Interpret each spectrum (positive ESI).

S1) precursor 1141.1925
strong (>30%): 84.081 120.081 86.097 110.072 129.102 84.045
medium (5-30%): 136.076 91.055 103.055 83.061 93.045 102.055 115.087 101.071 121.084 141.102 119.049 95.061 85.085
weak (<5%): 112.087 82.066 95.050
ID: Fragments with one fitting formula: 120.081 C8H10N+, 115.087 C5H11N2O+, 110.072 C5H8N3+, 103.055 C8H7+, 102.055 C4H8NO2+, 101.071 C4H9N2O+, 95.061 C5H7N2+, 93.045 C5H5N2+, 91.055 C7H7+, 86.097 C5H12N+, 84.081 C5H10N+, 84.045 C4H6NO+, 83.061 C4H7N2+. Observed at 2.5 min.

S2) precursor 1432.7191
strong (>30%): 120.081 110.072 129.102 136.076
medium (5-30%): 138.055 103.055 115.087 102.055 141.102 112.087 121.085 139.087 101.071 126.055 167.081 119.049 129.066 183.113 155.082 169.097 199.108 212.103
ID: Fragments with one fitting formula: 136.076 C8H10NO+, 129.066 C5H9N2O2+, 120.081 C8H10N+, 115.087 C5H11N2O+, 112.087 C5H10N3+, 110.072 C5H8N3+, 103.055 C8H7+, 102.055 C4H8NO2+, 101.071 C4H9N2O+. Observed at 2.5 min.

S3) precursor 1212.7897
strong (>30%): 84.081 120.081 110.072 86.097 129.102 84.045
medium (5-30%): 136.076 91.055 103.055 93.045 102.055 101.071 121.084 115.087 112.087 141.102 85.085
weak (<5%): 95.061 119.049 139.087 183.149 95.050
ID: Fragments with one fitting formula: 120.081 C8H10N+, 115.087 C5H11N2O+, 112.087 C5H10N3+, 110.072 C5H8N3+, 103.055 C8H7+, 102.055 C4H8NO2+, 101.071 C4H9N2O+, 93.045 C5H5N2+, 91.055 C7H7+, 86.097 C5H12N+, 84.081 C5H10N+, 84.045 C4H6NO+. Observed at 2.5 min.

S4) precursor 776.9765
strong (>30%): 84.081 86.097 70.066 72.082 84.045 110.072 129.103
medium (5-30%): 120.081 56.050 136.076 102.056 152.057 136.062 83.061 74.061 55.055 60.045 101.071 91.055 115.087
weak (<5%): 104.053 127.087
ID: Fragments with one fitting formula: 136.062 C5H6N5+, 129.103 C6H13N2O+, 120.081 C8H10N+, 115.087 C5H11N2O+, 110.072 C5H8N3+, 102.056 C4H8NO2+, 101.071 C4H9N2O+, 91.055 C7H7+, 86.097 C5H12N+, 84.081 C5H10N+, 84.045 C4H6NO+, 83.061 C4H7N2+, 74.061 C3H8NO+, 72.082 C4H10N+, 70.066 C4H8N+, 60.045 C2H6NO+, 56.050 C3H6N+, 55.055 C4H7+. Observed at 2.5 min.

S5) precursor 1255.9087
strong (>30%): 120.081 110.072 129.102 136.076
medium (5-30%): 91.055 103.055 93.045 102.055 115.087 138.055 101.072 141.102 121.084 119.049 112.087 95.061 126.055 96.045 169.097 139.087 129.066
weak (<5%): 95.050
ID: Fragments with one fitting formula: 129.066 C5H9N2O2+, 120.081 C8H10N+, 115.087 C5H11N2O+, 112.087 C5H10N3+, 110.072 C5H8N3+, 103.055 C8H7+, 102.055 C4H8NO2+, 101.072 C4H9N2O+, 96.045 C5H6NO+, 95.061 C5H7N2+, 93.045 C5H5N2+, 91.055 C7H7+. Observed at 2.5 min.

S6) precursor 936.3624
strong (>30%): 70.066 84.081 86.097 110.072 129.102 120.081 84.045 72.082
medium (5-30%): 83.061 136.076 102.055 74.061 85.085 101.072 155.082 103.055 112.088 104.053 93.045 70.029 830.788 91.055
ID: Fragments with one fitting formula: 120.081 C8H10N+, 110.072 C5H8N3+, 103.055 C8H7+, 102.055 C4H8NO2+, 101.072 C4H9N2O+, 93.045 C5H5N2+, 91.055 C7H7+, 86.097 C5H12N+, 84.081 C5H10N+, 84.045 C4H6NO+, 83.061 C4H7N2+, 74.061 C3H8NO+, 72.082 C4H10N+, 70.066 C4H8N+, 70.029 C3H4NO+. Observed at 2.5 min.

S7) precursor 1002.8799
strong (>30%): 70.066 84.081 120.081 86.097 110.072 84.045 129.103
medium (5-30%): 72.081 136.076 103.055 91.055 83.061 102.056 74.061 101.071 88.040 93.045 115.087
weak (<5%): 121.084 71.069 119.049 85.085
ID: Fragments with one fitting formula: 136.076 C8H10NO+, 120.081 C8H10N+, 115.087 C5H11N2O+, 110.072 C5H8N3+, 103.055 C8H7+, 102.056 C4H8NO2+, 101.071 C4H9N2O+, 93.045 C5H5N2+, 91.055 C7H7+, 88.040 C3H6NO2+, 86.097 C5H12N+, 84.081 C5H10N+, 84.045 C4H6NO+, 83.061 C4H7N2+, 74.061 C3H8NO+, 72.081 C4H10N+, 70.066 C4H8N+. Observed at 2.5 min.

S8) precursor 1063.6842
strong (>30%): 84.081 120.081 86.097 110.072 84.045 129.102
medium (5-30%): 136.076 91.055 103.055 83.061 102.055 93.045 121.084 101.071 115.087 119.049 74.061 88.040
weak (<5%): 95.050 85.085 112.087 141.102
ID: Fragments with one fitting formula: 120.081 C8H10N+, 115.087 C5H11N2O+, 110.072 C5H8N3+, 103.055 C8H7+, 102.055 C4H8NO2+, 101.071 C4H9N2O+, 93.045 C5H5N2+, 91.055 C7H7+, 88.040 C3H6NO2+, 86.097 C5H12N+, 84.081 C5H10N+, 84.045 C4H6NO+, 83.061 C4H7N2+, 74.061 C3H8NO+. Observed at 2.5 min.

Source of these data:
Sample origin: Mus musculus
Acquired on: Q Exactive Plus
Study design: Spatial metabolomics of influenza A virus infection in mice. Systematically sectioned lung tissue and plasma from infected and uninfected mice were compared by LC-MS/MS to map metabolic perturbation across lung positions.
Run details: method: C8 reverse phase, positive polarity, ddMS2, Q Exactive Plus; extract: methanol-water then dichloromethane-methanol; health: influenza; treatment: influenza A virus infection; latitude and longitude as deposited: 35.19 N, 97.44 W; material: lung tissue
Data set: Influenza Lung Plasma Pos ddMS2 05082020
